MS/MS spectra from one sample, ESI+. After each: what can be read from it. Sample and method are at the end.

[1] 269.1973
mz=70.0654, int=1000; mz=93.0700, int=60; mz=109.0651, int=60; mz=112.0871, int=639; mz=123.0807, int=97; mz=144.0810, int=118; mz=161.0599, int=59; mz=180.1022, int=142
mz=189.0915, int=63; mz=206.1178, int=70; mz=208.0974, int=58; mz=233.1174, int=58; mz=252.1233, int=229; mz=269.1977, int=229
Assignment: Best ion formula, uncertain: C13H25N4O2+. A better scan would help confirm this. Confidence 0.69. tR 2.5 min.
Fragment ions: 70.0654 C4H8N+; 93.0700 C7H9+; 109.0651 C7H9O+; 112.0871 C5H10N3+; 123.0807 C8H11O+; 144.0810 C10H10N+; 180.1022 C10H14NO2+; 269.1977 precursor

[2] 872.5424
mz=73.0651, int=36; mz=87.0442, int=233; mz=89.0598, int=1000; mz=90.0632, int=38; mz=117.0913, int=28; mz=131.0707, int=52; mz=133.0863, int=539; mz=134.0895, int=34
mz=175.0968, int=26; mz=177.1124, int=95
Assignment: [M+NH4]+ of C38H78O20, probably OCCOCCOCCOCCOCCOCCOCCOCCOCCOCCOCCOCCOCCOCCOCCOCCOCCOCCOCCO. Likely class: Organooxygen compounds. Confidence 0.73. tR 3.0 min.
Fragment ions: 87.0442 C4H7O2+; 89.0598 C4H9O2+ (piece *CCOCCO); 131.0707 C6H11O3+; 133.0863 C6H13O3+ (piece *CCOCCOCCO); 177.1124 C8H17O4+ (piece *CCOCCOCCOCCO)
Candidates for C38H78O20 [M+NH4]+, with the chance of each: OCCOCCOCCOCCOCCOCCOCCOCCOCCOCCOCCOCCOCCOCCOCCOCCOCCOCCOCCO, p=0.73; none of these, p=0.27

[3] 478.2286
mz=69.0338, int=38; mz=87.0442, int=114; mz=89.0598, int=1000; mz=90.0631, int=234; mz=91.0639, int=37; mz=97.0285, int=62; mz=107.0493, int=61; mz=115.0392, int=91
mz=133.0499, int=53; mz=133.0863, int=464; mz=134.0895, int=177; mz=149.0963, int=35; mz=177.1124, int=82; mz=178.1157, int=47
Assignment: [M+NH4]+ of C21H32O11; a weak lead is CC(CCc1ccc(O)cc1)OC1OC(COC2OCC(O)(CO)C2O)C(O)C(O)C1O or something close to it. Confidence 0.69. tR 2.5 min.
Fragment ions: 87.0442 C4H7O2+; 89.0598 C4H9O2+; 97.0285 C5H5O2+; 107.0493 C7H7O+; 115.0392 C5H7O3+; 133.0499 C5H9O4+; 133.0863 C6H13O3+; 177.1124 C8H17O4+
Candidates for C21H32O11 [M+NH4]+, with the chance of each: CC(CCc1ccc(O)cc1)OC1OC(COC2OCC(O)(CO)C2O)C(O)C(O)C1O, p=0.21; none of these, p=0.79

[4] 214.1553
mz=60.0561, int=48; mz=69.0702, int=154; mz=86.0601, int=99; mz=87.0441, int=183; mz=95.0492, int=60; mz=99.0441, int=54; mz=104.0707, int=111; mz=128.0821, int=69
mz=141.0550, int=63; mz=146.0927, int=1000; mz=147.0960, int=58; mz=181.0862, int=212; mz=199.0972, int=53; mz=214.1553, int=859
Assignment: Likely formula C10H19N3O2 ([M+H]+, ion C10H20N3O2+). Confidence 0.87. tR 2.2 min.
Fragment ions: 69.0702 C5H9+; 86.0601 C4H8NO+; 87.0441 C4H7O2+; 95.0492 C6H7O+; 99.0441 C5H7O2+; 104.0707 C4H10NO2+; 128.0821 C5H10N3O+; 146.0927 C5H12N3O2+; 214.1553 precursor
Candidates for C10H19N3O2 [M+H]+, with the chance of each: N-(3-carboxypropyl)-N-(3-methyl-2-butenyl) guanidine, CC(C)=CCN(CCCC(=O)O)C(=N)N, p=0.12; CC(C)=CCNC(N)=NCCCC(=O)O, p=0.06; CC(C)=CCOC(=O)CCCN=C(N)N (in silico), p=0.04; none of these, p=0.78

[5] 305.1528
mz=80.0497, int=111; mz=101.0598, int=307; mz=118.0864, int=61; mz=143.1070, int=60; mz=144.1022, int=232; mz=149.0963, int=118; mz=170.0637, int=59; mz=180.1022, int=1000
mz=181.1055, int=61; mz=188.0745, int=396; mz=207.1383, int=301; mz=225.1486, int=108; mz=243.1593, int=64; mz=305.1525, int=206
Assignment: Likely formula C13H24N2O4S ([M+H]+, ion C13H25N2O4S+). A better scan would help confirm this. Confidence 0.75. tR 2.4 min.
Fragment ions: 80.0497 C5H6N+; 101.0598 C5H9O2+; 118.0864 C5H12NO2+; 143.1070 C8H15O2+; 144.1022 C7H14NO2+; 149.0963 C10H13O+; 170.0637 C8H12NOS+; 180.1022 C10H14NO2+; 188.0745 C8H14NO2S+; 207.1383 C13H19O2+; 225.1486 C13H21O3+; 243.1593 C13H23O4+; 305.1525 precursor

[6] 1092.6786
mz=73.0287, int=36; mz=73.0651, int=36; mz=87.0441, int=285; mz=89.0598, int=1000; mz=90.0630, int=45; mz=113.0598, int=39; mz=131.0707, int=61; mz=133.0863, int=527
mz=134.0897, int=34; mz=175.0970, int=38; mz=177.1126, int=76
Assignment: [M+NH4]+ of C48H98O25, probably OCCOCCOCCOCCOCCOCCOCCOCCOCCOCCOCCOCCOCCOCCOCCOCCOCCOCCOCCOCCOCCOCCOCCOCCO. Confidence 0.70. tR 3.2 min.
Fragment ions: 87.0441 C4H7O2+; 89.0598 C4H9O2+ (piece *CCOCCO); 131.0707 C6H11O3+; 133.0863 C6H13O3+ (piece *CCOCCOCCO); 177.1126 C8H17O4+ (piece *CCOCCOCCOCCO)
Candidates for C48H98O25 [M+NH4]+, with the chance of each: OCCOCCOCCOCCOCCOCCOCCOCCOCCOCCOCCOCCOCCOCCOCCOCCOCCOCCOCCOCCOCCOCCOCCOCCO, p=0.70; none of these, p=0.30

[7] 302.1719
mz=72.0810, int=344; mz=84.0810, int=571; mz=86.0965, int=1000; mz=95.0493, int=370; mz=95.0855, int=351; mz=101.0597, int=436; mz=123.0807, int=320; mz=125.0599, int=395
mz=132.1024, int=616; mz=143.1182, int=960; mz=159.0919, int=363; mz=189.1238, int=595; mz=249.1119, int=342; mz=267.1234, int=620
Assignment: Best ion formula, uncertain: C13H24N3O5+. A better scan would help confirm this. Confidence 0.73. tR 2.3 min.
Fragment ions: 72.0810 C4H10N+; 84.0810 C5H10N+; 86.0965 C5H12N+; 95.0493 C6H7O+; 95.0855 C7H11+; 101.0597 C5H9O2+; 123.0807 C8H11O+; 125.0599 C7H9O2+; 132.1024 C6H14NO2+; 143.1182 C7H15N2O+; 159.0919 C10H11N2+; 189.1238 C8H17N2O3+

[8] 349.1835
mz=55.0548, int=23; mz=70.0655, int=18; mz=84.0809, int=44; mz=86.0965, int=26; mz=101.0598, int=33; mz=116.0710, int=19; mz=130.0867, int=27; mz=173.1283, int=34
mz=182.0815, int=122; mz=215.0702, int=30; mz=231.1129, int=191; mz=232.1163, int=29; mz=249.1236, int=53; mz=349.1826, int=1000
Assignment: Small ions: 173.1283 C8H17N2O2+, 130.0867 C6H12NO2+, 116.0710 C5H10NO2+, 101.0598 C5H9O2+, 86.0965 C5H12N+, 84.0809 C5H10N+, 70.0655 C4H8N+, 55.0548 C4H7+. tR 2.2 min.

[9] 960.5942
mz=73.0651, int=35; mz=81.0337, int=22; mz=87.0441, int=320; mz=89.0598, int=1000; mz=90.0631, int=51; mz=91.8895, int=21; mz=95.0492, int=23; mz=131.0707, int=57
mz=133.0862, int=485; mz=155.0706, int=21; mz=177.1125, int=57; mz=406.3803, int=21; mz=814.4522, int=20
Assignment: [M+NH4]+ of C42H86O22, probably OCCOCCOCCOCCOCCOCCOCCOCCOCCOCCOCCOCCOCCOCCOCCOCCOCCOCCOCCOCCOCCO. Likely class: Organooxygen compounds. Confidence 0.76. tR 3.1 min.
Fragment ions: 87.0441 C4H7O2+; 89.0598 C4H9O2+ (piece *CCOCCO); 131.0707 C6H11O3+; 133.0862 C6H13O3+ (piece *CCOCCOCCO); 177.1125 C8H17O4+ (piece *CCOCCOCCOCCO)
Candidates for C42H86O22 [M+NH4]+, with the chance of each: OCCOCCOCCOCCOCCOCCOCCOCCOCCOCCOCCOCCOCCOCCOCCOCCOCCOCCOCCOCCOCCO, p=0.76; none of these, p=0.24

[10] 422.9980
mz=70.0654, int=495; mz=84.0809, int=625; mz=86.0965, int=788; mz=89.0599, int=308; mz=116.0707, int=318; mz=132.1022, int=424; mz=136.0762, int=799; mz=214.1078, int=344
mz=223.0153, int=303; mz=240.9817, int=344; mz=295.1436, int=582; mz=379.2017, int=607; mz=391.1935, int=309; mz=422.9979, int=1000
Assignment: Small ions: 136.0762 C8H10NO+, 132.1022 C6H14NO2+, 116.0707 C5H10NO2+, 89.0599 C4H9O2+, 86.0965 C5H12N+, 84.0809 C5H10N+, 70.0654 C4H8N+. tR 2.4 min.

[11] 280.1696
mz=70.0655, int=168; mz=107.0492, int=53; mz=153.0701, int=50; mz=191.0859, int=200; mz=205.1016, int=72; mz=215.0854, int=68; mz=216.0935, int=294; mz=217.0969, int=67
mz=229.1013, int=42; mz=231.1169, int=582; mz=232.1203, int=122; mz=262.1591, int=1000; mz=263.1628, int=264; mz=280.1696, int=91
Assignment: [M+H]+ of C19H21NO, probably E-10-Hydroxynortriptyline, CNCCC=C1c2ccccc2CC(O)c2ccccc21. Likely class: Dibenzocycloheptenes. Confidence 0.75. tR 3.0 min.
Fragment ions: 70.0655 C4H8N+; 107.0492 C7H7O+; 153.0701 C12H9+; 191.0859 C15H11+; 205.1016 C16H13+; 216.0935 C17H12+•; 231.1169 C18H15+; 262.1591 C19H20N+; 280.1696 precursor
Candidates for C19H21NO [M+H]+, with the chance of each: E-10-Hydroxynortriptyline, CNCCC=C1c2ccccc2CC(O)c2ccccc21, p=0.75; none of these, p=0.25

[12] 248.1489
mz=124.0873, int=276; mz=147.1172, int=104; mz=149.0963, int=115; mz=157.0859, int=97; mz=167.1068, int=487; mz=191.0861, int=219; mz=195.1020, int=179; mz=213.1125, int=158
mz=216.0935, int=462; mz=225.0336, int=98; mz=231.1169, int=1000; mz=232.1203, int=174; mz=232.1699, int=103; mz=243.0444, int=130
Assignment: Losses from the precursor: H2O + NH3 to 213.1125. Small ions: 157.0859 C8H13O3+, 147.1172 C11H15+, 124.0873 C6H10N3+. tR 2.9 min.

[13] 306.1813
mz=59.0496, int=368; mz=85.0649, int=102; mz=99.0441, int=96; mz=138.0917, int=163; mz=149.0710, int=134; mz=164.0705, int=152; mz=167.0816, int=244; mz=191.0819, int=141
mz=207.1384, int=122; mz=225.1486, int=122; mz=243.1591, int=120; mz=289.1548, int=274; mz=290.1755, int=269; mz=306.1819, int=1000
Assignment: Best ion formula, uncertain: C16H24N3O3+. Confidence 0.76. tR 2.7 min.
Fragment ions: 59.0496 C3H7O+; 85.0649 C5H9O+; 99.0441 C5H7O2+; 138.0917 C8H12NO+; 149.0710 C8H9N2O+; 164.0705 C9H10NO2+; 167.0816 C8H11N2O2+; 191.0819 C10H11N2O2+; 207.1384 C13H19O2+; 225.1486 C13H21O3+; 289.1548 C16H21N2O3+; 306.1819 precursor

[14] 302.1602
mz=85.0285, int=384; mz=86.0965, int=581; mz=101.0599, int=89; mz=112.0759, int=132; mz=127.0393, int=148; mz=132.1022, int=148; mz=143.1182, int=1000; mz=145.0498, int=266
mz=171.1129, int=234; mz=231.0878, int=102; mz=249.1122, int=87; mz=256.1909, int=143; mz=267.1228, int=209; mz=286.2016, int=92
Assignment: Best ion formula, uncertain: C14H24NO6+. A better scan would help confirm this. Confidence 0.87. tR 2.6 min.
Fragment ions: 85.0285 C4H5O2+; 101.0599 C5H9O2+; 127.0393 C6H7O3+; 145.0498 C6H9O4+; 249.1122 C14H17O4+; 267.1228 C14H19O5+

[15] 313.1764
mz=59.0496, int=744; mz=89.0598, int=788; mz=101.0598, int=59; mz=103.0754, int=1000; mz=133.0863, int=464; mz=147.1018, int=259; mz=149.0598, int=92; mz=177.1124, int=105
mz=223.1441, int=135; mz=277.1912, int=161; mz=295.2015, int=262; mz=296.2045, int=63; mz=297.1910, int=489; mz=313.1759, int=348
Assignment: Best ion formula, uncertain: C15H25N2O5+. Another ion of the same compound would help confirm this. Confidence 0.76. tR 2.4 min.
Fragment ions: 59.0496 C3H7O+; 89.0598 C4H9O2+; 101.0598 C5H9O2+; 103.0754 C5H11O2+; 133.0863 C6H13O3+; 147.1018 C7H15O3+; 149.0598 C9H9O2+; 177.1124 C8H17O4+; 223.1441 C12H19N2O2+; 313.1759 precursor

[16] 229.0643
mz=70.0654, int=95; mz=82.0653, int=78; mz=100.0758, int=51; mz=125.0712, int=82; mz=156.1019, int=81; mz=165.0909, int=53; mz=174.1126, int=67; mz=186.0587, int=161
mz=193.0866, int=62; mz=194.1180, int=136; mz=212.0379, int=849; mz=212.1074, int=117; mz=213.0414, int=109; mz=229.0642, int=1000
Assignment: Best ion formula, uncertain: C9H13N2O3S+. Confidence 0.61. tR 2.2 min.
Fragment ions: 70.0654 C4H8N+; 82.0653 C5H8N+; 100.0758 C5H10NO+; 125.0712 C6H9N2O+; 186.0587 C8H12NO2S+; 212.0379 C9H10NO3S+; 229.0642 precursor

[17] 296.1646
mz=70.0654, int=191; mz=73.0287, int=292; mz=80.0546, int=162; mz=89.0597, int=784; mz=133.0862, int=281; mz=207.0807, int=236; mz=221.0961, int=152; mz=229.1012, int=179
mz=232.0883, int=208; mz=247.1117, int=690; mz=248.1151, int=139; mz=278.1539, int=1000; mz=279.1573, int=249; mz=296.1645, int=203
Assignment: [M+H]+ of C19H21NO2; a weak lead is CNCCC=C1c2ccc(O)cc2CC(O)c2ccccc21 or something close to it. Likely class: Dibenzocycloheptenes. Confidence 0.50. tR 2.7 min.
Fragment ions: 70.0654 C4H8N+; 73.0287 C3H5O2+; 207.0807 C15H11O+; 221.0961 C16H13O+; 229.1012 C18H13+; 232.0883 C17H12O+•; 247.1117 C18H15O+; 278.1539 C19H20NO+; 296.1645 precursor

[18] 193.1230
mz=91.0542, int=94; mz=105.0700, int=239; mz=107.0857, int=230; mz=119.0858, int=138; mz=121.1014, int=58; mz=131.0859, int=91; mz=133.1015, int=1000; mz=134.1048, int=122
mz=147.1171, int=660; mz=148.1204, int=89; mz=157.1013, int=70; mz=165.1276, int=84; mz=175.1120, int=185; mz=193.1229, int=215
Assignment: [M+H-H2O]+ of C12H18O3; probably Jasmonic acid, CCC=CCC1C(=O)CCC1CC(=O)O or a near isomer. Confidence 0.80. tR 2.6 min.
Fragment ions: 91.0542 C7H7+; 105.0700 C8H9+; 107.0857 C8H11+; 119.0858 C9H11+; 121.1014 C9H13+; 131.0859 C10H11+; 133.1015 C10H13+; 147.1171 C11H15+; 157.1013 C12H13+; 165.1276 C11H17O+; 175.1120 C12H15O+; 193.1229 precursor
Candidates for C12H18O3 [M+H-H2O]+, with the chance of each: Jasmonic acid, CCC=CCC1C(=O)CCC1CC(=O)O, p=0.37; none of these, p=0.63

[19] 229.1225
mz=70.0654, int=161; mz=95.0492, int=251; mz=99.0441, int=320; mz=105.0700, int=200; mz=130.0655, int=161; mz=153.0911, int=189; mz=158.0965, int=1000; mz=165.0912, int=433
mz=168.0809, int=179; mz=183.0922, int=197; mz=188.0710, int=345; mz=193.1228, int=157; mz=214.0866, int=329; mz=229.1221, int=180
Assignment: Small ions: 158.0965 C11H12N+, 105.0700 C8H9+, 99.0441 C5H7O2+, 95.0492 C6H7O+, 70.0654 C4H8N+. tR 2.3 min.

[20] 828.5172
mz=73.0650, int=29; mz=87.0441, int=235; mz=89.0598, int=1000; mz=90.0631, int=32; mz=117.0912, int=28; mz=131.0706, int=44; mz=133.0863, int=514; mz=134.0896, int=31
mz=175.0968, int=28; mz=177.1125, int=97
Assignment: [M+NH4]+ of C36H74O19, probably OCCOCCOCCOCCOCCOCCOCCOCCOCCOCCOCCOCCOCCOCCOCCOCCOCCOCCO. Confidence 0.70. tR 3.0 min.
Fragment ions: 87.0441 C4H7O2+; 89.0598 C4H9O2+ (piece *CCOCCO); 131.0706 C6H11O3+; 133.0863 C6H13O3+ (piece *CCOCCOCCO); 177.1125 C8H17O4+ (piece *CCOCCOCCOCCO)
Candidates for C36H74O19 [M+NH4]+, with the chance of each: OCCOCCOCCOCCOCCOCCOCCOCCOCCOCCOCCOCCOCCOCCOCCOCCOCCOCCO, p=0.70; none of these, p=0.30

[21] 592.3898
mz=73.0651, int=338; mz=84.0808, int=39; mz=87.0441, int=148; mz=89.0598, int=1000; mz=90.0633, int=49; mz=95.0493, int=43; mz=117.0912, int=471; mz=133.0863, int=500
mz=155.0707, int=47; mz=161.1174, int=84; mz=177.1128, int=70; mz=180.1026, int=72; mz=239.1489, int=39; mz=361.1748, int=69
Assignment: [M+NH4]+ of C26H54O13; best candidate, uncertain: CCOCCOCCOCCOCCOCCOCCOCCOCCOCCOCCOCCOCCO. Likely class: Organooxygen compounds. Confidence 0.59. tR 3.1 min.
Fragment ions: 73.0651 C4H9O+; 87.0441 C4H7O2+; 89.0598 C4H9O2+; 95.0493 C6H7O+; 117.0912 C6H13O2+; 133.0863 C6H13O3+; 155.0707 C8H11O3+; 161.1174 C8H17O3+; 177.1128 C8H17O4+; 180.1026 C10H14NO2+
Candidates for C26H54O13 [M+NH4]+, with the chance of each: CCOCCOCCOCCOCCOCCOCCOCCOCCOCCOCCOCCOCCO, p=0.59; none of these, p=0.41

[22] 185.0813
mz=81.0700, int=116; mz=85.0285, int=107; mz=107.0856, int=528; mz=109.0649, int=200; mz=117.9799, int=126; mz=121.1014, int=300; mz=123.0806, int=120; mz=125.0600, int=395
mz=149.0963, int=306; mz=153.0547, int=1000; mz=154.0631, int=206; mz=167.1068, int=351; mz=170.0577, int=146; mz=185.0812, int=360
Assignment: Best ion formula, uncertain: C9H13O4+. Confidence 0.85. tR 2.7 min.
Fragment ions: 81.0700 C6H9+; 85.0285 C4H5O2+; 107.0856 C8H11+; 109.0649 C7H9O+; 123.0806 C8H11O+; 125.0600 C7H9O2+; 153.0547 C8H9O3+; 154.0631 C8H10O3+•; 170.0577 C8H10O4+•; 185.0812 precursor

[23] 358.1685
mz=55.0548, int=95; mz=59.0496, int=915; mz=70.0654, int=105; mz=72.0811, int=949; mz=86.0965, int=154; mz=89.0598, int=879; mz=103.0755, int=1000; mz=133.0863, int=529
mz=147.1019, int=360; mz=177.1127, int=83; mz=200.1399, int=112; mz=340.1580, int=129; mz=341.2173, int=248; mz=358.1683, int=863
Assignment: Best ion formula, uncertain: C17H28NO5S+. A better scan would help confirm this. Confidence 0.81. tR 2.5 min.
Fragment ions: 55.0548 C4H7+; 59.0496 C3H7O+; 70.0654 C4H8N+; 72.0811 C4H10N+; 86.0965 C5H12N+; 103.0755 C5H11O2+; 147.1019 C7H15O3+; 340.1580 C17H26NO4S+; 358.1683 precursor

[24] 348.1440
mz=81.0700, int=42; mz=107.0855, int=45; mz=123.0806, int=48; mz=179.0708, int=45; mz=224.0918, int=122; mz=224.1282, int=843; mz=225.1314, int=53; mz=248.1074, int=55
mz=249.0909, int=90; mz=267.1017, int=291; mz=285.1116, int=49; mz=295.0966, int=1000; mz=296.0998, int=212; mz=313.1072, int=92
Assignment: Best ion formula, uncertain: C18H22NO6+. Confidence 0.86. tR 3.2 min.
Fragment ions: 81.0700 C6H9+; 107.0855 C8H11+; 123.0806 C8H11O+; 179.0708 C10H11O3+; 224.0918 C11H14NO4+; 224.1282 C12H18NO3+; 248.1074 C17H14NO+; 249.0909 C17H13O2+; 267.1017 C17H15O3+; 285.1116 C17H17O4+; 295.0966 C18H15O4+; 313.1072 C18H17O5+

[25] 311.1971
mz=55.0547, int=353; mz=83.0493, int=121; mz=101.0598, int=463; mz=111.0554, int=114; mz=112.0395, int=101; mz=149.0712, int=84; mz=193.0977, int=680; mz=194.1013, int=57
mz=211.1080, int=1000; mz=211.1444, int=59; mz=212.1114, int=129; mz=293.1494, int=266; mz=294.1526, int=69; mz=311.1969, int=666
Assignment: Small ions: 112.0395 C5H6NO2+, 111.0554 C5H7N2O+, 101.0598 C5H9O2+, 83.0493 C5H7O+, 55.0547 C4H7+. Ranked ion formulas (unconfirmed): C16H27N2O4+, score 0.42. tR 2.3 min.

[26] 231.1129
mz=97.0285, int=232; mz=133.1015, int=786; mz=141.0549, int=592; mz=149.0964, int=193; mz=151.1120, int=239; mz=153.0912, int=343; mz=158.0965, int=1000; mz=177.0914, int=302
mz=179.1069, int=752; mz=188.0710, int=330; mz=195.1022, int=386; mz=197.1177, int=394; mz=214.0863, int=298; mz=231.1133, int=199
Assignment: [M+H]+ of C13H14N2O2; best candidate, uncertain: Tetrahydroharman-3-carboxylic acid, CC1NC(C(=O)O)Cc2c1[nH]c1ccccc21. Likely class: Harmala alkaloids. Confidence 0.60. tR 2.4 min.
Fragment ions: 97.0285 C5H5O2+; 133.1015 C10H13+; 149.0964 C10H13O+; 153.0912 C9H13O2+; 158.0965 C11H12N+; 177.0914 C11H13O2+; 188.0710 C11H10NO2+; 214.0863 C13H12NO2+; 231.1133 precursor
Candidates for C13H14N2O2 [M+H]+, with the chance of each: Tetrahydroharman-3-carboxylic acid, CC1NC(C(=O)O)Cc2c1[nH]c1ccccc21, p=0.60; CC1c2c([nH]c3ccccc23)CNC1C(=O)O, p=0.05; none of these, p=0.35

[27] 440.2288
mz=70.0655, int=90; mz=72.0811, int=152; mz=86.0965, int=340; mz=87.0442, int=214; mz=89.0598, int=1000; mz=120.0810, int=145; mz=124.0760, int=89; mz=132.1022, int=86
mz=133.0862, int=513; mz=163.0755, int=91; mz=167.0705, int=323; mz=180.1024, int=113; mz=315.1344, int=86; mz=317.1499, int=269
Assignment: The ion is C22H34NO8+. A better scan would help confirm this. Confidence 0.94. tR 3.0 min.
Fragment ions: 87.0442 C4H7O2+; 89.0598 C4H9O2+; 133.0862 C6H13O3+; 163.0755 C10H11O2+; 167.0705 C9H11O3+; 180.1024 C10H14NO2+

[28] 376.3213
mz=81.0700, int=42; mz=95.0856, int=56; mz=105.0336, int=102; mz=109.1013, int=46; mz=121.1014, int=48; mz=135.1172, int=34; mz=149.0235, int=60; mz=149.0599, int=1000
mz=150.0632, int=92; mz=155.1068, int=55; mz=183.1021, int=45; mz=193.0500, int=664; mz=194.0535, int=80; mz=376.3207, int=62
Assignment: Best ion formula, uncertain: C24H42NO2+. Confidence 0.75. tR 4.3 min.
Fragment ions: 81.0700 C6H9+; 95.0856 C7H11+; 105.0336 C7H5O+; 109.1013 C8H13+; 121.1014 C9H13+; 149.0599 C9H9O2+; 155.1068 C9H15O2+; 376.3207 precursor

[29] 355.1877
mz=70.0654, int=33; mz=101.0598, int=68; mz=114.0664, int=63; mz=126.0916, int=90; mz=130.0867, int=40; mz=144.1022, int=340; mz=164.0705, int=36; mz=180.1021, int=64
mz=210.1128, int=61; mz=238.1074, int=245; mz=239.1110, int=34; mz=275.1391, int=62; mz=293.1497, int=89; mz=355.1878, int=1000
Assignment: Best ion formula, uncertain: C17H27N2O6+. Confidence 0.59. tR 2.4 min.
Fragment ions: 70.0654 C4H8N+; 101.0598 C5H9O2+; 126.0916 C7H12NO+; 130.0867 C6H12NO2+; 144.1022 C7H14NO2+; 164.0705 C9H10NO2+; 180.1021 C10H14NO2+; 210.1128 C11H16NO3+; 238.1074 C12H16NO4+; 275.1391 C15H19N2O3+; 293.1497 C15H21N2O4+; 355.1878 precursor

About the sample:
Sample origin: Homo sapiens
MS platform: Q Exactive
Study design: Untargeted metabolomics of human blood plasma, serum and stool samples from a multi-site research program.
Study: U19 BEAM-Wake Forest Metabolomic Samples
Keywords: Serum, Plasma, Fecal
Repository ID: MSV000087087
